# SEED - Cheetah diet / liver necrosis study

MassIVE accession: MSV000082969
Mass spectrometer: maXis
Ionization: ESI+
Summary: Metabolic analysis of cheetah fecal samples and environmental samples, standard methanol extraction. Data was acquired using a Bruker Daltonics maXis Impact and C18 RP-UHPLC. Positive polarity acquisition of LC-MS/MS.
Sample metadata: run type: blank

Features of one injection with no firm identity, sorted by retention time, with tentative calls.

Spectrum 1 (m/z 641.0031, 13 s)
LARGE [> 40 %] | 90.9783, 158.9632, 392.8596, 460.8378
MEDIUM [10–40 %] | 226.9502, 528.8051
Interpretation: Reads as inorganic or metal-containing ion. Confidence 0.65.

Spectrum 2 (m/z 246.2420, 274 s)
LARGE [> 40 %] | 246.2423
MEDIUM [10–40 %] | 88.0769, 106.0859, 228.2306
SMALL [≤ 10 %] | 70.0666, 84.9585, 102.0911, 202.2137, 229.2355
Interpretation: Ion formula C14H32NO2+; adduct and structure open. This scan alone may not settle the call.

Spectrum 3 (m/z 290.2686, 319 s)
LARGE [> 40 %] | 242.2469 [C15H32NO+ (CH4O2 lost)]
MEDIUM [10–40 %] | 88.0756 [C4H10NO+], 243.2515, 290.2672 [C16H36NO3+ (precursor)]
SMALL [≤ 10 %] | 118.0851, 228.2352, 272.2584 [C16H34NO2+ (H2O lost)]
Interpretation: Ion C16H36NO3+, likely [M+H]+ of C16H35NO3; structure open. Likely class: Organonitrogen compounds. Confidence 0.81.
Candidates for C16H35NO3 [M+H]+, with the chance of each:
- N,N-bis(2-hydroxyethyl)dodecan-1-amine oxide, CCCCCCCCCCCC[N+]([O-])(CCO)CCO: 46%
- other: 54%

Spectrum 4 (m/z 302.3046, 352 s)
LARGE [> 40 %] | 302.3049 [C18H40NO2+ (precursor)]
MEDIUM [10–40 %] | 284.2945 [C18H38NO+ (H2O lost)]
SMALL [≤ 10 %] | 84.9576, 88.0758 [C4H10NO+], 106.0863 [C4H12NO2+], 130.8881
Interpretation: Ion C18H40NO2+, likely [M+H]+ of C18H39NO2; structure open. Confidence 0.89.
Candidates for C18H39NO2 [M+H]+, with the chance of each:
- 2,2'-(Tetradecylimino)diethanol, CCCCCCCCCCCCCCN(CCO)CCO: 42%
- other: 58%

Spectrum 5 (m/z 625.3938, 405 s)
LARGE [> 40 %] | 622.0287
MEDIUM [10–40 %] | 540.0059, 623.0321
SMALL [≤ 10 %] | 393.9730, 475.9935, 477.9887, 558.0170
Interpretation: Ion formula probably C34H57O10+. The call may need more than this one scan. Some main peaks are unassigned, so the spectrum may be mixed.

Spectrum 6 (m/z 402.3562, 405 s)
LARGE [> 40 %] | 283.2634 [C18H35O2+]
MEDIUM [10–40 %] | 284.2673, 311.2932 [C20H39O2+ (C3H9NO2 lost)], 402.3560 [C23H48NO4+ (precursor)]
SMALL [≤ 10 %] | 400.3820
Interpretation: Ion formula probably C23H48NO4+. This scan alone may not settle the call. Confidence 0.89.

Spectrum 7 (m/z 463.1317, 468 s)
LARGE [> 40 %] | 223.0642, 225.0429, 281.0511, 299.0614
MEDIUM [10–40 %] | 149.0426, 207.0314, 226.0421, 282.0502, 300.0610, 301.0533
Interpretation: Not annotated.

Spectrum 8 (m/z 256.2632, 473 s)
LARGE [> 40 %] | 256.2627 [C16H34NO+ (precursor)]
MEDIUM [10–40 %] | 88.0764 [C4H10NO+]
SMALL [≤ 10 %] | 74.0590, 102.0940, 116.1077 [C6H14NO+], 116.9741
Interpretation: Tentatively Palmitamide, CCCCCCCCCCCCCCCC(N)=O or a related isomer (C16H33NO, [M+H]+). Confidence 0.53.
Candidates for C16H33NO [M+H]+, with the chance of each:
- Palmitamide, CCCCCCCCCCCCCCCC(N)=O: 37%
- other: 63%

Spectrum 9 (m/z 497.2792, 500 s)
LARGE [> 40 %] | 497.2788 [C28H43NaO4P+ (precursor)]
MEDIUM [10–40 %] | 441.2151 [C24H35NaO4P+ (C4H8 lost)]
SMALL [≤ 10 %] | 385.1517, 442.2159
Interpretation: [M+Na]+ of C28H43O4P; best candidate, uncertain: bis(2,4-ditert-butylphenyl) hydrogen phosphate, CC(C)(C)c1ccc(OP(=O)(O)Oc2ccc(C(C)(C)C)cc2C(C)(C)C)c(C(C)(C)C)c1. Likely class: Organic phosphoric acids and derivatives. This ion alone may not settle the call. Confidence 0.54.

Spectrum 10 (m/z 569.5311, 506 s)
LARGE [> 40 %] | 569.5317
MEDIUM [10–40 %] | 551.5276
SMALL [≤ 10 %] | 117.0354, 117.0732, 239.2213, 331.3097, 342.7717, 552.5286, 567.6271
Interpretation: Ion formula probably C39H69O2+. This scan alone may not settle the call.

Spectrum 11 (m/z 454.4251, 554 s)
LARGE [> 40 %] | 138.1274 [C9H16N+], 166.1224 [C10H16NO+], 184.1327 [C10H18NO2+], 270.3148 [C18H40N+]
MEDIUM [10–40 %] | 268.2984, 271.3181, 408.4189 [C27H54NO+ (CH2O2 lost)], 436.4149 [C28H54NO2+ (H2O lost)]
SMALL [≤ 10 %] | 121.1005 [C9H13+], 167.1254
Interpretation: Tentatively 10-(octadecylamino)-10-oxodecanoic acid, CCCCCCCCCCCCCCCCCCNC(=O)CCCCCCCCC(=O)O or a related isomer (C28H55NO3, [M+H]+). Likely class: Fatty Acyls. Confidence 0.69.
Candidates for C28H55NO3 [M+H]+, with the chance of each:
- 10-(octadecylamino)-10-oxodecanoic acid, CCCCCCCCCCCCCCCCCCNC(=O)CCCCCCCCC(=O)O: 69%
- other: 31%

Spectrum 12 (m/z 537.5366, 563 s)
LARGE [> 40 %] | 282.2802 [C18H36NO+]
MEDIUM [10–40 %] | 281.2965 [C18H37N2+], 283.2793, 299.3127
SMALL [≤ 10 %] | 280.8724, 363.7950
Interpretation: Tentatively N-[2-(hexadecanoylamino)ethyl]hexadecanamide, CCCCCCCCCCCCCCCC(=O)NCCNC(=O)CCCCCCCCCCCCCCC or a related isomer (C34H68N2O2, [M+H]+). Likely class: Fatty Acyls. Confidence 0.65.
Candidates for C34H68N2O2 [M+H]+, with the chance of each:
- N-[2-(hexadecanoylamino)ethyl]hexadecanamide, CCCCCCCCCCCCCCCC(=O)NCCNC(=O)CCCCCCCCCCCCCCC: 65%
- other: 35%

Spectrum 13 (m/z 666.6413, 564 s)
LARGE [> 40 %] | 311.2942 [C20H39O2+]
MEDIUM [10–40 %] | 312.2960, 664.6223, 666.6393 [C42H84NO4+ (precursor)]
SMALL [≤ 10 %] | 109.1022 [C8H13+], 184.8873, 284.8159, 309.2805 [C20H37O2+], 310.2810
Interpretation: Ion formula probably C42H84NO4+. Confidence 0.64.
Candidates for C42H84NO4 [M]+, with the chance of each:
- dimethylbis[2-(octadecanoyloxy)ethyl]azanium, CCCCCCCCCCCCCCCCCC(=O)OCC[N+](C)(C)CCOC(=O)CCCCCCCCCCCCCCCCC: 30%
- other: 70%

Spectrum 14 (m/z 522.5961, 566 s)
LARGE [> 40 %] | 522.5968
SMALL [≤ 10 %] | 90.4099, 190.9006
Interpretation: Ion formula probably C36H76N+. This scan alone may not settle the call.

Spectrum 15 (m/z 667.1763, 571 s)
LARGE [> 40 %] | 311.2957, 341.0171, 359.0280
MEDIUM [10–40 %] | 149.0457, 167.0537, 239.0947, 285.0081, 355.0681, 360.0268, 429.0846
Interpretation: Reads as siloxane background ion. Confidence 0.95.
